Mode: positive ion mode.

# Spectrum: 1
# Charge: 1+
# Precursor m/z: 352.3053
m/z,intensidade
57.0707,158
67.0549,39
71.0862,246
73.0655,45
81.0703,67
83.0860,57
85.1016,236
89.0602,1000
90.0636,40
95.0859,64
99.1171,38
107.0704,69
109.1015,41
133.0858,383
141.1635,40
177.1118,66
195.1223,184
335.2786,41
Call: Tentatively 2-[2-[2-(2-decoxyethoxy)ethoxy]ethoxy]ethanol, CCCCCCCCCCOCCOCCOCCOCCO or a related isomer (C18H38O5, [M+NH4]+). Class: Organooxygen compounds. (p = 0.56). Observed at 378 s.
Peaks:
  195.1223: C8H19O5+
  109.1015: C8H13+
  107.0704: C4H11O3+
  95.0859: C7H11+
  85.1016: C6H13+
  83.0860: C6H11+
  81.0703: C6H9+
  73.0655: C4H9O+
  71.0862: C5H11+
  57.0707: C4H9+
Structure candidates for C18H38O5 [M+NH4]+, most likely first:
  2-[2-[2-(2-decoxyethoxy)ethoxy]ethoxy]ethanol, CCCCCCCCCCOCCOCCOCCOCCO: 56%
  2-[2-[2-[2-(8-methylnonoxy)ethoxy]ethoxy]ethoxy]ethanol, CC(C)CCCCCCCOCCOCCOCCOCCO: 8%
  something else: 36%

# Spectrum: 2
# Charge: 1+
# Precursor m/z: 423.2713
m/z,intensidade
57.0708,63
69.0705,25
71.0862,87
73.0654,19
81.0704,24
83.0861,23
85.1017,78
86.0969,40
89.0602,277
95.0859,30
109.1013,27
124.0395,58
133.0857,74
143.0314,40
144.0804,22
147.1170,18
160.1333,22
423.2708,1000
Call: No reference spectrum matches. No formula scored well. Small ions: 160.1333 C8H18NO2+, 147.1170 C11H15+, 133.0857 C6H13O3+, 124.0395 C6H6NO2+, 109.1013 C8H13+, 95.0859 C7H11+, 89.0602 C4H9O2+, 86.0969 C5H12N+, 85.1017 C6H13+, 83.0861 C6H11+, 81.0704 C6H9+, 73.0654 C4H9O+. Observed at 376 s.

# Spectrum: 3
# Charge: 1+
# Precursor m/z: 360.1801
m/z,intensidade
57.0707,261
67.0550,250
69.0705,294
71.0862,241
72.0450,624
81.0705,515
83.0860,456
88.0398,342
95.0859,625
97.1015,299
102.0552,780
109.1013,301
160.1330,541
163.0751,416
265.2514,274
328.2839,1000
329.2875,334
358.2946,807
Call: Tentative composition C20H26NO5+. (p = 0.53). Observed at 382 s.
Peaks:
  163.0751: C10H11O2+
  160.1330: C8H18NO2+
  109.1013: C8H13+
  102.0552: C4H8NO2+
  97.1015: C7H13+
  95.0859: C7H11+
  88.0398: C3H6NO2+
  83.0860: C6H11+
  81.0705: C6H9+
  72.0450: C3H6NO+
  71.0862: C5H11+
  69.0705: C5H9+
  67.0550: C5H7+
  57.0707: C4H9+

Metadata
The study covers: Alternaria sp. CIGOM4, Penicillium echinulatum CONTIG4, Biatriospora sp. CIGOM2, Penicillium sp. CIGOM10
Mass spectrometer: Q Exactive Plus
Study design: Fungal strains from deep-sea sediments of the Gulf of Mexico were grown on rice medium under different temperature and light conditions (OSMAC) to explore chemical diversity and antimicrobial potential. Extracts were profiled by LC-MS/MS and molecular networking.
This injection: material: fungal solid rice culture extract; extract: methanol-chloroform 1:1, defatted with hexane
Project: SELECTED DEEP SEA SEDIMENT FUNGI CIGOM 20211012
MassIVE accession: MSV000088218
